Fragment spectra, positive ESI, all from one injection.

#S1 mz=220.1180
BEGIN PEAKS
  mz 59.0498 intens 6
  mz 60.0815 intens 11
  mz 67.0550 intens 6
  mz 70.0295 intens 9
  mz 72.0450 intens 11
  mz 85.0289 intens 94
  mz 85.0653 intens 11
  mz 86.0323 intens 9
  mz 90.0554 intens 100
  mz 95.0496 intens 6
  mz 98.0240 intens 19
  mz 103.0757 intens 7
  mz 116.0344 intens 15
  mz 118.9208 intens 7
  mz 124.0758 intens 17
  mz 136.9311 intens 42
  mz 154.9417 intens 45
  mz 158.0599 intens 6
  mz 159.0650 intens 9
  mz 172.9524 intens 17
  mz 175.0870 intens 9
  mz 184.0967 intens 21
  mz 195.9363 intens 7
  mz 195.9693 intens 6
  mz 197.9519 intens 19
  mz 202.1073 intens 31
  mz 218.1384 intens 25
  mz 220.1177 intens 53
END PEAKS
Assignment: Likely pantothenic acid, CC(C)(CO)C(O)C(=O)NCCC(=O)O (C9H17NO5, [M+H]+). Confidence 0.84. Retention time: 0.5 min.
Candidates for C9H17NO5 [M+H]+, with the chance of each: pantothenic acid, CC(C)(CO)C(O)C(=O)NCCC(=O)O, p=84%; something else, p=16%
Annotated peaks: 59.0498: C3H7O+; 60.0815: C3H10N+; 67.0550: C5H7+; 70.0295: C3H4NO+; 72.0450: C3H6NO+; 85.0289: C4H5O2+; 85.0653: C5H9O+; 90.0554: C3H8NO2+; 95.0496: C6H7O+; 98.0240: C4H4NO2+; 103.0757: C5H11O2+; 116.0344: C4H6NO3+; 124.0758: C7H10NO+ (C2H8O4 lost); 159.0650: C7H11O4+ (C2H7NO lost); 184.0967: C9H14NO3+ (2 H2O lost); 202.1073: C9H16NO4+ (H2O lost); 220.1177: precursor

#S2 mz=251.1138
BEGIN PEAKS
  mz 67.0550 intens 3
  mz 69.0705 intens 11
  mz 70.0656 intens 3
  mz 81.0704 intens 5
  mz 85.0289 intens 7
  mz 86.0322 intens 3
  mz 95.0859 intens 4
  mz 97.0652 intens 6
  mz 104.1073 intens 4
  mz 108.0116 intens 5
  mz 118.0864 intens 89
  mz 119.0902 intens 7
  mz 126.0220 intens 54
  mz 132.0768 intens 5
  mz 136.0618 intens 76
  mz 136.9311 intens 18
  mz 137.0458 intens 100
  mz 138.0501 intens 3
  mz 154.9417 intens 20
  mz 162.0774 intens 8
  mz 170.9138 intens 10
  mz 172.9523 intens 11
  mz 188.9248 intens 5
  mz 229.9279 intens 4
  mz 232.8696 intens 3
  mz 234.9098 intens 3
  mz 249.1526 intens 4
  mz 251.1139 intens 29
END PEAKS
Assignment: Best ion formula, uncertain: C11H15N4O3+. Confidence 0.50. Retention time: 0.5 min.
Candidates for C11H14N4O3 [M+H]+, with the chance of each: Aristeromycin M, CC1CC(n2cnc3c(=O)[nH]cnc32)C(O)C1O, p=10%; O=c1[nH]cnc2c1ncn2C1CC(CO)C1CO, p=3%; something else, p=87%
Annotated peaks: 69.0705: C5H9+; 81.0704: C6H9+; 85.0289: C4H5O2+; 97.0652: C6H9O+; 118.0864: C5H12NO2+; 132.0768: C4H10N3O2+; 137.0458: C5H5N4O+; 251.1139: precursor

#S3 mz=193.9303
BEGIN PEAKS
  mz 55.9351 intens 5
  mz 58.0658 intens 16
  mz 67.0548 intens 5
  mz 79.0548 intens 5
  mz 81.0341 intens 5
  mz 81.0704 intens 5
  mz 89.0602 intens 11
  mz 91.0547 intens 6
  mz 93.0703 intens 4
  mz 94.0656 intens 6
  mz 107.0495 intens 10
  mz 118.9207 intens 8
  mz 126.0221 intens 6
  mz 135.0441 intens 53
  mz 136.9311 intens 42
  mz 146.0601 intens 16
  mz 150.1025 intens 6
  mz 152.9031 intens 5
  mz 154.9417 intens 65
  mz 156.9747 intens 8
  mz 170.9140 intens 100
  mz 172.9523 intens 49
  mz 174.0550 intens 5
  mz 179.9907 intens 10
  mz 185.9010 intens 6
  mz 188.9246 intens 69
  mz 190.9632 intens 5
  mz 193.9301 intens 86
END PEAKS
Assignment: Likely iron adduct ion: FeC3H5NO3Cl+. A better scan would help confirm this. Confidence 0.80. Retention time: 0.5 min.

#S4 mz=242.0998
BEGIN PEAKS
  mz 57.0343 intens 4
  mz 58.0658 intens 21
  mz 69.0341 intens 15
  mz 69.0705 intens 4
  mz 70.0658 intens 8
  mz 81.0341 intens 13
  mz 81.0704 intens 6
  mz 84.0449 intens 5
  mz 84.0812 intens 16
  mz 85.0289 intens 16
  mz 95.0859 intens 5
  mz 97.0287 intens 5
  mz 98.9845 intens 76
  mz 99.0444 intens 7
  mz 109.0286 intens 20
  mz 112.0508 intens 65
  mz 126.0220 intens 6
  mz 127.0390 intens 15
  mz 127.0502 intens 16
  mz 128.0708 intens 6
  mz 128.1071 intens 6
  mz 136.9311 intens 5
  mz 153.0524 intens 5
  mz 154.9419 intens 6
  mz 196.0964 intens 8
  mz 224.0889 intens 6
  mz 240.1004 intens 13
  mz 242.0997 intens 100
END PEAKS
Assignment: Best ion formula, uncertain: C9H17NNaO5+. A better scan would help confirm this. Confidence 0.69. Retention time: 0.5 min.
Candidates for C9H17NO5 [M+Na]+, with the chance of each: pantothenic acid, CC(C)(CO)C(O)C(=O)NCCC(=O)O, p=11%; something else, p=89%
Annotated peaks: 57.0343: C3H5O+; 58.0658: C3H8N+; 69.0341: C4H5O+; 69.0705: C5H9+; 70.0658: C4H8N+; 81.0341: C5H5O+; 81.0704: C6H9+; 84.0449: C4H6NO+; 84.0812: C5H10N+; 85.0289: C4H5O2+; 95.0859: C7H11+; 97.0287: C5H5O2+; 99.0444: C5H7O2+; 109.0286: C6H5O2+; 127.0390: C6H7O3+; 128.0708: C6H10NO2+; 128.1071: C7H14NO+; 153.0524: C6H10NaO3+ (C3H7NO2 lost); 224.0889: C9H15NNaO4+ (H2O lost); 242.0997: precursor

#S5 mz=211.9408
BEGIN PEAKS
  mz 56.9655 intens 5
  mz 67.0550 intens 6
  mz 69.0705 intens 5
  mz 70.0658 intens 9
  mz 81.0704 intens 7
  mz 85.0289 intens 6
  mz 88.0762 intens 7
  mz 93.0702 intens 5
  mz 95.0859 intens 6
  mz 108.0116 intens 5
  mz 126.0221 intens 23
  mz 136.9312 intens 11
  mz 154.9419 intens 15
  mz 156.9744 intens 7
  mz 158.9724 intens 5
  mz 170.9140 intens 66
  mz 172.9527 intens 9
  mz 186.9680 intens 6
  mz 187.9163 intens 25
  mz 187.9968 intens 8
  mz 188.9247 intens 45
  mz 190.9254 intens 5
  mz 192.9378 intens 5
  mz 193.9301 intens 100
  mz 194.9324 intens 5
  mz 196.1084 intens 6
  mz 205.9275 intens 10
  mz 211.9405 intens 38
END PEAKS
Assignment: Losses from the precursor: H2O to 193.9301. Retention time: 0.5 min.

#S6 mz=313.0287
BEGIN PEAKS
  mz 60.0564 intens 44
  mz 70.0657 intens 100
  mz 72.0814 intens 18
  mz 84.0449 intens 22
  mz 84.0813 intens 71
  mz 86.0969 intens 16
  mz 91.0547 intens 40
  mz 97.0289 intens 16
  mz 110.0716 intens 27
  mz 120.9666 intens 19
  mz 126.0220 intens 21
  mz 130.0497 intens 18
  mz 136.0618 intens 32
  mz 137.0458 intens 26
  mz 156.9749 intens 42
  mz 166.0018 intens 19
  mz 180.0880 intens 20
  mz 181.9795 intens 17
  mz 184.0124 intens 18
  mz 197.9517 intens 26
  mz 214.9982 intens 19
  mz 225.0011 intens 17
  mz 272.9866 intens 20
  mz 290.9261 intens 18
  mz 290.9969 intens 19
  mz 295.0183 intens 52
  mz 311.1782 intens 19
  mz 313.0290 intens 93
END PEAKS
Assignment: Losses from the precursor: H2O to 295.0183. By mass alone: 130.0497 C5H8NO3+, 97.0289 C5H5O2+, 91.0547 C7H7+, 86.0969 C5H12N+, 84.0813 C5H10N+, 84.0449 C4H6NO+, 72.0814 C4H10N+, 70.0657 C4H8N+. Retention time: 0.4 min.

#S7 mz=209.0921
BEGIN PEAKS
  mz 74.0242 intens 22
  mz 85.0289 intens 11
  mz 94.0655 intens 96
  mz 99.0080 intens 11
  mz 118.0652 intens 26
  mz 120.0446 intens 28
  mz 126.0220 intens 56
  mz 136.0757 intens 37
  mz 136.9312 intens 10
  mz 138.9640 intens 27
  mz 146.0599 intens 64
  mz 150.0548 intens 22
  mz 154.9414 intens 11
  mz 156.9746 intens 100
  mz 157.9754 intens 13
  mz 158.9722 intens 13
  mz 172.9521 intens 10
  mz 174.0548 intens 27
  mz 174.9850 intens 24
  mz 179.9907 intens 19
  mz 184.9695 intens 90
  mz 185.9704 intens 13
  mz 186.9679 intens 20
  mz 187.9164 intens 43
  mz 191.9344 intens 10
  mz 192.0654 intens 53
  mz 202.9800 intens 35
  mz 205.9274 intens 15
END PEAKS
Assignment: Composition C10H13N2O3+; not identified further. Confidence 0.91. Retention time: 0.5 min.
Annotated peaks: 74.0242: C2H4NO2+; 85.0289: C4H5O2+; 94.0655: C6H8N+; 99.0080: C4H3O3+; 118.0652: C8H8N+ (C2H5NO3 lost); 120.0446: C7H6NO+ (C3H7NO2 lost); 136.0757: C8H10NO+ (C2H3NO2 lost); 146.0599: C9H8NO+ (CH5NO2 lost); 150.0548: C8H8NO2+ (C2H5NO lost); 174.0548: C10H8NO2+ (H2O + NH3 lost); 192.0654: C10H10NO3+ (NH3 lost)

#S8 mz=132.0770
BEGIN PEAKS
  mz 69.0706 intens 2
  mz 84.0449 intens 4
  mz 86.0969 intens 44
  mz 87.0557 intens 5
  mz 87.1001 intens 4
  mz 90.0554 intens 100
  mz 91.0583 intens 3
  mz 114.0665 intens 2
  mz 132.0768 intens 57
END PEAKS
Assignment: Likely Creatine, CN(CC(=O)O)C(=N)N (C4H9N3O2, [M+H]+). Confidence 0.89. Retention time: 0.4 min.
Candidates for C4H9N3O2 [M+H]+, with the chance of each: Creatine, CN(CC(=O)O)C(=N)N, p=89%; something else, p=11%
Annotated peaks: 87.0557: C3H7N2O+ (CH3NO lost); 90.0554: C3H8NO2+ (CH2N2 lost); 132.0768: precursor

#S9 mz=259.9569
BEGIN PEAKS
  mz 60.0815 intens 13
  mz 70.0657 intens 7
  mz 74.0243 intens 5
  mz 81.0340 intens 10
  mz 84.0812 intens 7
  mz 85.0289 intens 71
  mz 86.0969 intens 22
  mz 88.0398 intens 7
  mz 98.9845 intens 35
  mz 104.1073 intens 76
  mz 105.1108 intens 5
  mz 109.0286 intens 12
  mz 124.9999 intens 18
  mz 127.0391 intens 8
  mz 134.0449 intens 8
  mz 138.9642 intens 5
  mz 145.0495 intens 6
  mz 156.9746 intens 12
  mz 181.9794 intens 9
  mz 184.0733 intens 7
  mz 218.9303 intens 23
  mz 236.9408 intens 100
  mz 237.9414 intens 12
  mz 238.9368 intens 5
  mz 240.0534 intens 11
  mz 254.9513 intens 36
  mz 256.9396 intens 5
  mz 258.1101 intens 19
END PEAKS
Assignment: Unassigned. Retention time: 0.4 min.

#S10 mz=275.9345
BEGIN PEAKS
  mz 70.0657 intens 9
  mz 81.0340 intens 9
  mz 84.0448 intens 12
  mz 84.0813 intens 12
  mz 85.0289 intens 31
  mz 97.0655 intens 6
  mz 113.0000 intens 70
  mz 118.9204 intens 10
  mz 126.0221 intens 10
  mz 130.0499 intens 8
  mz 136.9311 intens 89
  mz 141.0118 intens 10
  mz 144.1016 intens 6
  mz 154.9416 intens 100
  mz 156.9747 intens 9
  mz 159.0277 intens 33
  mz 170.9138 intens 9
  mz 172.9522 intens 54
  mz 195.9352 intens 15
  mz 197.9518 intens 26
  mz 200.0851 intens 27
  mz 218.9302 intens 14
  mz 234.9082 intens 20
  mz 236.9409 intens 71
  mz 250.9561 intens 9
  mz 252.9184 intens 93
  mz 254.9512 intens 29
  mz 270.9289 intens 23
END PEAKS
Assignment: By mass alone: 70.0657 C4H8N+. Retention time: 0.4 min.

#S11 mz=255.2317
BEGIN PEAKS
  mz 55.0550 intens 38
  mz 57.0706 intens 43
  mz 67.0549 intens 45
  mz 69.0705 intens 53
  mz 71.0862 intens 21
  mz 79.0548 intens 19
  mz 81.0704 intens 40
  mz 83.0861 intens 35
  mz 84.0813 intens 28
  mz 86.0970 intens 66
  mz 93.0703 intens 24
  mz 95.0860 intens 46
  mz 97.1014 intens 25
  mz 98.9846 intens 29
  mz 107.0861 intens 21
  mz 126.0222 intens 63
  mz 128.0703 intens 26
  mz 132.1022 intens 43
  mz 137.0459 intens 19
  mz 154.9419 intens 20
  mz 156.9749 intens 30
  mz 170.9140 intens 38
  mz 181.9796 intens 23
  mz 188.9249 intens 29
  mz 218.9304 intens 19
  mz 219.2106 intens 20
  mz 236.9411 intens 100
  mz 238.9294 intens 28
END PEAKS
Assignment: Losses from the precursor: 2 H2O to 219.2106. By mass alone: 97.1014 C7H13+, 95.0860 C7H11+, 83.0861 C6H11+, 81.0704 C6H9+, 71.0862 C5H11+, 69.0705 C5H9+, 67.0549 C5H7+, 57.0706 C4H9+, 55.0550 C4H7+. Retention time: 0.5 min.

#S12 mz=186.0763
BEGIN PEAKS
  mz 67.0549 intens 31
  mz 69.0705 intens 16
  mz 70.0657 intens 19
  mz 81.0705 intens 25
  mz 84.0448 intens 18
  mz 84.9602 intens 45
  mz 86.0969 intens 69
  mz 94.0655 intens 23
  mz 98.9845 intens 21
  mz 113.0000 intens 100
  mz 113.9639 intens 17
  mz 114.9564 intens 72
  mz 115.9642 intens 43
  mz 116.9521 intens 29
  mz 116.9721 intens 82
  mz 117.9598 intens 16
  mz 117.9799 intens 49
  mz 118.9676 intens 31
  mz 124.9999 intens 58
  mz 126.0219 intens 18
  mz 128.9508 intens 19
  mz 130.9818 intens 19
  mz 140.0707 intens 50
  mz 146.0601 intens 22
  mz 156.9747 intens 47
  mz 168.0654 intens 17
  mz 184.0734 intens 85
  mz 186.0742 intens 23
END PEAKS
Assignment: Losses from the precursor: H2O to 168.0654, CH2O2 to 140.0707. By mass alone: 94.0655 C6H8N+, 84.0448 C4H6NO+, 81.0705 C6H9+, 70.0657 C4H8N+, 69.0705 C5H9+, 67.0549 C5H7+. Retention time: 0.5 min.

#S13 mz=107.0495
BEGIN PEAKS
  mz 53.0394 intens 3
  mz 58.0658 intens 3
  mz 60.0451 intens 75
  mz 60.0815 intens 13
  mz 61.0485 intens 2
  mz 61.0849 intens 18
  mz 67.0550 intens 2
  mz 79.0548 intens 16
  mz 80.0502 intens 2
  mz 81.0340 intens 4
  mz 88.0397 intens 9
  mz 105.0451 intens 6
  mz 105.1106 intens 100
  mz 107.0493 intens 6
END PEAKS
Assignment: Best ion formula, uncertain: C7H7O+. Possibly formed in the source. Much of the strong signal is not assigned to this ion. Retention time: 0.4 min.

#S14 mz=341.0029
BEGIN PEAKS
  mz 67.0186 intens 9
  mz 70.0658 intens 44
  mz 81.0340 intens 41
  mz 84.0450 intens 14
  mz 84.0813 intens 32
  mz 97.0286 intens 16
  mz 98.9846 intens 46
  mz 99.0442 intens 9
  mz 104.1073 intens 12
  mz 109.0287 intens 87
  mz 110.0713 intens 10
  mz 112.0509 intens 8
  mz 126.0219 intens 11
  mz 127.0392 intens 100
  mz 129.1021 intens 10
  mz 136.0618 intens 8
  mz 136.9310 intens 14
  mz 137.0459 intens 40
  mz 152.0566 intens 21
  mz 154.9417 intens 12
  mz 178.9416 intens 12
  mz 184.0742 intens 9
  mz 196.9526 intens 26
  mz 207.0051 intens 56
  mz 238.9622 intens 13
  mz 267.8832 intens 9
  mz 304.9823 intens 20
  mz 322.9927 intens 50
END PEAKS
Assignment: Losses from the precursor: H2O to 322.9927, 2 H2O to 304.9823. By mass alone: 112.0509 C4H6N3O+, 110.0713 C5H8N3+, 104.1073 C5H14NO+, 84.0813 C5H10N+, 84.0450 C4H6NO+, 81.0340 C5H5O+, 70.0658 C4H8N+, 67.0186 C4H3O+. Retention time: 0.5 min.

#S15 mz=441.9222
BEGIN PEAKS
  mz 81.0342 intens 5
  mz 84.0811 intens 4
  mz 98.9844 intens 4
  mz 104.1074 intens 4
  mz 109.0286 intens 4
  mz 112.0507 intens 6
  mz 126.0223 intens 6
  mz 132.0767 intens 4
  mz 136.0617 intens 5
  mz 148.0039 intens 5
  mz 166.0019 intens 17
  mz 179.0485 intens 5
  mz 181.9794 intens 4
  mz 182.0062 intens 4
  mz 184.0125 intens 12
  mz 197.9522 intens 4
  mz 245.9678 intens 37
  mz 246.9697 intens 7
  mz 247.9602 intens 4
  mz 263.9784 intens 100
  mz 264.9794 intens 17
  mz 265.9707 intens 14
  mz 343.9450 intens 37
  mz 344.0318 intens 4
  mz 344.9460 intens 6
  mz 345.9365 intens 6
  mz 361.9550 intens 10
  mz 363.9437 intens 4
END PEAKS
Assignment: Likely inorganic or metal-containing ion. Confidence 0.80. Retention time: 0.4 min.

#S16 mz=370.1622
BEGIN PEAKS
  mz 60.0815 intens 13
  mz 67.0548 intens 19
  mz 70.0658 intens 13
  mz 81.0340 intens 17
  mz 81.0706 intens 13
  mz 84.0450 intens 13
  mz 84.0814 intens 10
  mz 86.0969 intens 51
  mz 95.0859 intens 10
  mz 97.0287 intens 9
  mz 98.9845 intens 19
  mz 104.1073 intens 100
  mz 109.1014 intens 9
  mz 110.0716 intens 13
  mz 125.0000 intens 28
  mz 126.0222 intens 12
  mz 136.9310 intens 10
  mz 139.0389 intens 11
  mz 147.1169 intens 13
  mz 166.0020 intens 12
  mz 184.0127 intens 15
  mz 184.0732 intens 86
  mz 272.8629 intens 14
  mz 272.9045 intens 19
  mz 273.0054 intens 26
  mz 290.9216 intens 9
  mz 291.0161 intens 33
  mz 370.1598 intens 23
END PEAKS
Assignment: A weak lead: LPC 6:1;O, C14H28NO8P, [M+H]+. Confidence 0.67. Retention time: 0.5 min.
Annotated peaks: 60.0815: C3H10N+; 67.0548: C5H7+; 70.0658: C4H8N+; 81.0340: C5H5O+; 81.0706: C6H9+; 84.0450: C4H6NO+; 84.0814: C5H10N+; 86.0969: C5H12N+; 95.0859: C7H11+; 97.0287: C5H5O2+; 98.9845: H4O4P+; 104.1073: C5H14NO+; 109.1014: C8H13+; 125.0000: C2H6O4P+; 139.0389: C7H7O3+; 147.1169: C11H15+; 184.0732: C5H15NO4P+; 370.1598: precursor

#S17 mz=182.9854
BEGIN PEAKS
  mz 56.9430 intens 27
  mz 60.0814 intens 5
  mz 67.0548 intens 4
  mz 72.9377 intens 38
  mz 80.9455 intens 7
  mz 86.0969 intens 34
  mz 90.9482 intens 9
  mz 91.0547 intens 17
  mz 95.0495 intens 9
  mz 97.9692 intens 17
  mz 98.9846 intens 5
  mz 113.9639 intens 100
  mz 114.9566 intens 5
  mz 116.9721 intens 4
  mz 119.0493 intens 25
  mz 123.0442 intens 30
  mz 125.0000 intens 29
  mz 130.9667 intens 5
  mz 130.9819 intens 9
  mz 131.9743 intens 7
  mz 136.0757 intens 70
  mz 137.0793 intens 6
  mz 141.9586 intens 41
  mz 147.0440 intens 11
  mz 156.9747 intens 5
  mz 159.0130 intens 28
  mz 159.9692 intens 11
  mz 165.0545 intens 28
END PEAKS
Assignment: Likely inorganic or metal-containing ion. Confidence 0.80. Retention time: 0.5 min.

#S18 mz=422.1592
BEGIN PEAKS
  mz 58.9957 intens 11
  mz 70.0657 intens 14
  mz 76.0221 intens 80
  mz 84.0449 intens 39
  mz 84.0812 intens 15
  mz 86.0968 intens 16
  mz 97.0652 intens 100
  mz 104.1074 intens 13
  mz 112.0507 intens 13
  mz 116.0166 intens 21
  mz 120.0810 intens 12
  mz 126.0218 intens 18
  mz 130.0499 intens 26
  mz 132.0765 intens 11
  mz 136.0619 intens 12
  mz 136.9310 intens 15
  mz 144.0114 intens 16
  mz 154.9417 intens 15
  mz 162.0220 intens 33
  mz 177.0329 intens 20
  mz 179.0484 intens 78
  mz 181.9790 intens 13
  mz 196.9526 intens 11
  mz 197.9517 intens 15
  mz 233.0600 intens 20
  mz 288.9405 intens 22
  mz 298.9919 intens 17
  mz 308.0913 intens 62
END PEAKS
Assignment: Likely formula C16H27N3O8S ([M+H]+, ion C16H28N3O8S+). Likely class: Carboxylic acids and derivatives. Confidence 0.83. Retention time: 0.5 min.
Candidates for C16H27N3O8S [M+H]+, with the chance of each: CCC(O)C(CC=O)SCC(NC(=O)CCC(N)C(=O)O)C(=O)NCC(=O)O (in silico), p=13%; something else, p=87%
Annotated peaks: 58.9957: C2H3S+; 70.0657: C4H8N+; 76.0221: C2H6NS+; 84.0449: C4H6NO+; 84.0812: C5H10N+; 86.0968: C5H12N+; 97.0652: C6H9O+; 104.1074: C5H14NO+; 112.0507: C4H6N3O+; 116.0166: C4H6NOS+; 120.0810: C8H10N+; 126.0218: C2H8NO3S+; 130.0499: C5H8NO3+; 132.0765: C4H10N3O2+; 144.0114: C5H6NO2S+; 162.0220: C5H8NO3S+; 177.0329: C5H9N2O3S+; 179.0484: C5H11N2O3S+; 233.0600: C8H13N2O4S+; 308.0913: C10H18N3O6S+

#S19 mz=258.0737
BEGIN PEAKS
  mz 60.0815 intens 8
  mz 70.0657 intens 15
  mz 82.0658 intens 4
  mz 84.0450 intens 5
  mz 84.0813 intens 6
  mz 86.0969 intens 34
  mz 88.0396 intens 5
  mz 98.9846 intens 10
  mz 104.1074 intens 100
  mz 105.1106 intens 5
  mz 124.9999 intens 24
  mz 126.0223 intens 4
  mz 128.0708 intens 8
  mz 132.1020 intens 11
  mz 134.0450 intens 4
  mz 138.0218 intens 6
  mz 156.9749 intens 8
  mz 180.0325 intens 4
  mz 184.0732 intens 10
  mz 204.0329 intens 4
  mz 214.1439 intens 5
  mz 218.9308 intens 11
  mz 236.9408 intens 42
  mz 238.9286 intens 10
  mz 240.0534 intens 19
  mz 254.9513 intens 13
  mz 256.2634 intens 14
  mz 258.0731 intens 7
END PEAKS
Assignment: Best ion formula, uncertain: C9H17KNO5+. This ion alone may not settle the call. Confidence 0.60. Retention time: 0.5 min.
Annotated peaks: 60.0815: C3H10N+; 70.0657: C4H8N+; 84.0450: C4H6NO+; 84.0813: C5H10N+; 86.0969: C5H12N+; 88.0396: C3H6NO2+; 98.9846: C2H4KO2+; 104.1074: C5H14NO+; 124.9999: C4H6KO2+; 128.0708: C6H10NO2+; 132.1020: C6H14NO2+; 134.0450: C4H8NO4+; 184.0732: C7H15KNO2+ (C2H2O3 lost); 258.0731: precursor

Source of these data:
Organism or sample type: Mus musculus
Instrument: Q Exactive
Study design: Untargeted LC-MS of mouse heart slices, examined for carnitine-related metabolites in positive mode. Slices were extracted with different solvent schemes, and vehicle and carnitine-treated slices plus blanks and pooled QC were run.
Run details: extract: methanol-water (1:1); method: C8 column, positive mode, Q Exactive; latitude and longitude as deposited: 35.19 N, 97.44 W; material: heart slices
Study: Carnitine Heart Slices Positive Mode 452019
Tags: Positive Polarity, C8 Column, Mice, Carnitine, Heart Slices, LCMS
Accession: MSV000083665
